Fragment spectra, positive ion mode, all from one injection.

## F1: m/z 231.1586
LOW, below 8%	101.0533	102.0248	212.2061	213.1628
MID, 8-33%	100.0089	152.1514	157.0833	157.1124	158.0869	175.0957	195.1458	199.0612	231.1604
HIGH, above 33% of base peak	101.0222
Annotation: Tentatively Dibutyl succinate, CCCCOC(=O)CCC(=O)OCCCC (C12H22O4, [M+H]+). This scan alone may not settle the call. RT 343 s.
Annotated peaks: 101.0222 C4H5O3+; 175.0957 C8H15O4+ (loss of C4H8); 231.1604 precursor
Possible structures for C12H22O4 [M+H]+ (probability): Dibutyl succinate, CCCCOC(=O)CCC(=O)OCCCC: 0.70; not listed: 0.30

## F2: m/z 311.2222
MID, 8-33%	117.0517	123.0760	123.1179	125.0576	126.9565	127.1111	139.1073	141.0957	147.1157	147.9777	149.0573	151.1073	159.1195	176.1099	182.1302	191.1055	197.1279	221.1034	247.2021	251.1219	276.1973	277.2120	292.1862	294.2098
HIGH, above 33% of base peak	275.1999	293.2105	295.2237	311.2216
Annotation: Composition C18H31O4+; not identified further. Some main peaks are unassigned, so the spectrum may be mixed. RT 343 s.

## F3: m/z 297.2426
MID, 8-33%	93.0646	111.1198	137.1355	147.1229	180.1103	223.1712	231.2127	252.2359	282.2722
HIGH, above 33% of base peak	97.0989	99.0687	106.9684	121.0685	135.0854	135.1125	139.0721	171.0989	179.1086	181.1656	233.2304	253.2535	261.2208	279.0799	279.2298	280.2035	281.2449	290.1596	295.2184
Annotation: Composition C18H33O3+; not identified further. Some main peaks are unassigned, so the spectrum may be mixed. RT 346 s.

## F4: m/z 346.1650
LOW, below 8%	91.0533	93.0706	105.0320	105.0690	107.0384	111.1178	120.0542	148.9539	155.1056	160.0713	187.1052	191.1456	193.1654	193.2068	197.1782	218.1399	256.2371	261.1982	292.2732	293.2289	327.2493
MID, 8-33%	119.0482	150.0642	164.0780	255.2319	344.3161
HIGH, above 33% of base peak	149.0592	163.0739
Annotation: Composition C19H24NO5+; not identified further. This scan alone may not settle the call. RT 348 s.
Annotated peaks: 91.0533 C7H7+; 105.0690 C8H9+; 119.0482 C8H7O+; 149.0592 C9H9O2+; 163.0739 C10H11O2+

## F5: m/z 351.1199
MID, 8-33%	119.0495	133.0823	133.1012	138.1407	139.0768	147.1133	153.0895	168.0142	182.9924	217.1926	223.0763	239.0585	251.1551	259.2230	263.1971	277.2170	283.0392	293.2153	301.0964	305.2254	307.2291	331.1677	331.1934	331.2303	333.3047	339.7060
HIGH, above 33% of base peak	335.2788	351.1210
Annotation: Tentative composition C19H20NaO5+. This ion alone may not settle the call. RT 349 s.

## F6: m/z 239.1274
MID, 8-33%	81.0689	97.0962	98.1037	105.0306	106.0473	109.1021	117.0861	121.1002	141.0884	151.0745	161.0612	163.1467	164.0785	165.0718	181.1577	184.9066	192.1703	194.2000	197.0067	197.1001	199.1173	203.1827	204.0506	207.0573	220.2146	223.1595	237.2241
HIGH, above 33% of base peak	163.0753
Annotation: C13H19O4+; most likely C13H18O4 as [M+H]+. No structure assigned. Some main peaks are unassigned, so the spectrum may be mixed. RT 351 s.

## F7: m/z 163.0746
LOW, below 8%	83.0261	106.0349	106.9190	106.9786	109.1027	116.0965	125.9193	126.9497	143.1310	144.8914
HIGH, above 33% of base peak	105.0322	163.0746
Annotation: C10H11O2+; most likely C10H10O2 as [M+H]+. No structure assigned. This scan alone may not settle the call. RT 352 s.
Annotated peaks: 105.0322 C7H5O+ (loss of C3H6O); 163.0746 precursor
Possible structures for C10H10O2 [M+H]+ (probability): Benzoylacetone, CC(=O)CC(=O)c1ccccc1: 0.35; Allyl benzoate, C=CCOC(=O)c1ccccc1: 0.28; not listed: 0.37

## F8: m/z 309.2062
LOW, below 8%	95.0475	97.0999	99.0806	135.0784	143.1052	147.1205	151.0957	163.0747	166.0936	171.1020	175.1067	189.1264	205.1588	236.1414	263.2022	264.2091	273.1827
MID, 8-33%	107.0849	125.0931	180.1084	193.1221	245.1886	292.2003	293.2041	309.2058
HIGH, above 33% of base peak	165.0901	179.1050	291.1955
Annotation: A weak lead: FA 18:4;O2, C18H28O4, [M+H]+. RT 353 s.
Annotated peaks: 97.0999 C7H13+; 99.0806 C6H11O+; 107.0849 C8H11+; 143.1052 C8H15O2+; 151.0957 C6H15O4+; 163.0747 C10H11O2+; 165.0901 C10H13O2+; 179.1050 C11H15O2+; 189.1264 C13H17O+; 193.1221 C12H17O2+; 205.1588 C14H21O+; 245.1886 C17H25O+ (loss of CH2O2 + H2O); 273.1827 C18H25O2+ (loss of 2 H2O); 291.1955 C18H27O3+ (loss of H2O); 309.2058 precursor

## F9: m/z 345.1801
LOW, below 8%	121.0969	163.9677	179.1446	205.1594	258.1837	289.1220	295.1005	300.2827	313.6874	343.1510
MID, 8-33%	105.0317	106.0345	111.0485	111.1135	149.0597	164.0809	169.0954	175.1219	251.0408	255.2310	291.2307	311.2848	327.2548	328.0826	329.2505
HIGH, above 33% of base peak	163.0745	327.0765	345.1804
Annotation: Tentatively butyl 3-dibutoxyphosphorylpropanoate, CCCCOC(=O)CCP(=O)(OCCCC)OCCCC (C15H31O5P, [M+Na]+). This ion alone may not settle the call. RT 353 s.
Annotated peaks: 149.0597 C9H9O2+; 163.0745 C10H11O2+; 345.1804 precursor

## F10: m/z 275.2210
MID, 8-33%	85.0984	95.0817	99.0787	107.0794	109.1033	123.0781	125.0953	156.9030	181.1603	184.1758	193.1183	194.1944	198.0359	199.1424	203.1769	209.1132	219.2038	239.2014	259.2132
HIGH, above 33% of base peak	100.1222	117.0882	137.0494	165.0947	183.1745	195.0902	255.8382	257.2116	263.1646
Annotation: A weak lead: MG 12:0, C15H30O4, [M+H]+. Some main peaks are unassigned, so the spectrum may be mixed. RT 354 s.

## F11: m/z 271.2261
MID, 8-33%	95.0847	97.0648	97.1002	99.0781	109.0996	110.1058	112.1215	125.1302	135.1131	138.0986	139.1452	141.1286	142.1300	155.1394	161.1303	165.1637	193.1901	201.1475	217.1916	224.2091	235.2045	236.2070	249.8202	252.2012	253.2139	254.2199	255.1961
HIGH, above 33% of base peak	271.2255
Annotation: Tentative composition C16H31O3+. RT 356 s.

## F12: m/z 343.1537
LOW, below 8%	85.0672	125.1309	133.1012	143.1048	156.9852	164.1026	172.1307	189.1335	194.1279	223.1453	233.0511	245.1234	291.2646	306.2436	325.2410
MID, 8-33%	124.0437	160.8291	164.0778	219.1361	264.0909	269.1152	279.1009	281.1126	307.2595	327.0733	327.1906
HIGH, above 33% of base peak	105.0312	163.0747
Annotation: [M+H]+ of C20H22O5; probably Di(propylene glycol) dibenzoate, CC(COCC(C)OC(=O)c1ccccc1)OC(=O)c1ccccc1 or a near isomer. Class: Benzene and substituted derivatives. RT 356 s.
Annotated peaks: 133.1012 C10H13+; 163.0747 C10H11O2+; 219.1361 C14H19O2+; 269.1152 C17H17O3+ (loss of C3H6O2); 279.1009 C18H15O3+ (loss of C2H8O2)
Possible structures for C20H22O5 [M+H]+ (probability): Di(propylene glycol) dibenzoate, CC(COCC(C)OC(=O)c1ccccc1)OC(=O)c1ccccc1: 0.43; 2-(2-benzoyloxypropoxy)propyl benzoate, CC(COC(=O)c1ccccc1)OCC(C)OC(=O)c1ccccc1: 0.07; 3-(3-benzoyloxypropoxy)propyl benzoate, O=C(OCCCOCCCOC(=O)c1ccccc1)c1ccccc1: 0.06; 3-(2-benzoyloxypropoxy)propyl benzoate, CC(COCCCOC(=O)c1ccccc1)OC(=O)c1ccccc1: 0.03; not listed: 0.41

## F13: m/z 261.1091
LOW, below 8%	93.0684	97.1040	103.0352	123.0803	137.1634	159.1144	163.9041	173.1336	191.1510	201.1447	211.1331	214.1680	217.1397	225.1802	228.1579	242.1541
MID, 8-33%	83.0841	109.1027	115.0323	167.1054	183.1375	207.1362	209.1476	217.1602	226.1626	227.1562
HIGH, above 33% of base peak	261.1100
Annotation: Tentative composition C13H18NaO4+. This ion alone may not settle the call. RT 356 s.

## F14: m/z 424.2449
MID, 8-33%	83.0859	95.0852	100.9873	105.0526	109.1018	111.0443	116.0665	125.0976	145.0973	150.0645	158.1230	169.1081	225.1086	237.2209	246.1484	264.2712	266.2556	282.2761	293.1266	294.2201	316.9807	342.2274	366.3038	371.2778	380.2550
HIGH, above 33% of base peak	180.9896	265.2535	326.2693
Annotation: Tentative composition C19H39NO7P+. This scan alone may not settle the call. RT 356 s.

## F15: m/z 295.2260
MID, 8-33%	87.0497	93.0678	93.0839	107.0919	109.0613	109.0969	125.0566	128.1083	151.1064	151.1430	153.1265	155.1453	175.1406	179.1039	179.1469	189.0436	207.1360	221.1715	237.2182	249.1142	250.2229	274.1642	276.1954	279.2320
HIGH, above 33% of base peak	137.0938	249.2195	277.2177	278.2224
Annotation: Tentative composition C18H31O3+. Some main peaks are unassigned, so the spectrum may be mixed. RT 357 s.

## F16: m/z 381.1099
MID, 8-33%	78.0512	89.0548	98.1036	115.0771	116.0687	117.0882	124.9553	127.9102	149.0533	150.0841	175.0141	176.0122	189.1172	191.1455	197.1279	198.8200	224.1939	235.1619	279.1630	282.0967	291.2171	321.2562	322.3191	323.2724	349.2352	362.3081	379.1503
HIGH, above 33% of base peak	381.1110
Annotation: Tentative composition C20H22KO5+. This ion alone may not settle the call. Some main peaks are unassigned, so the spectrum may be mixed. RT 368 s.

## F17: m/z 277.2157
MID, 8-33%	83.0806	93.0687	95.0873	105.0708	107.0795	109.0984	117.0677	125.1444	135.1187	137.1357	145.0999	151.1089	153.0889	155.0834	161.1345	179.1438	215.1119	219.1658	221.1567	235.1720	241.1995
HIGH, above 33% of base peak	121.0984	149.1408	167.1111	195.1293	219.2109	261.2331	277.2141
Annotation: Tentative composition C18H29O2+. Some main peaks are unassigned, so the spectrum may be mixed. RT 373 s.

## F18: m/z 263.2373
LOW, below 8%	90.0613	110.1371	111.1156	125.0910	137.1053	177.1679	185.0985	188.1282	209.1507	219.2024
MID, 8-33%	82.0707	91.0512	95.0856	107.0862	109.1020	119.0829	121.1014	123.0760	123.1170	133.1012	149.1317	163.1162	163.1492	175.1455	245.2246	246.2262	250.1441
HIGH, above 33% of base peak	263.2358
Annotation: Composition C18H31O+; not identified further. RT 374 s.

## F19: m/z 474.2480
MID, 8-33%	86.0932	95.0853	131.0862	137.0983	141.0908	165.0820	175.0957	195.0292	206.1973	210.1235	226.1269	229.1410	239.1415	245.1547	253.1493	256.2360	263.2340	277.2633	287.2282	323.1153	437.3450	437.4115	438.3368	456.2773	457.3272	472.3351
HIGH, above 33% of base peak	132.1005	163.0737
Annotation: Tentative composition C26H36NO7+. This scan alone may not settle the call. RT 374 s.

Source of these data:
Organism or sample type: Homo sapiens
Acquired on: maXis
Preparation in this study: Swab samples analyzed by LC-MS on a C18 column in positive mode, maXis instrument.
Material: skin swab, head
Method: C18 column, positive mode, maXis
Project: Surferbiome London
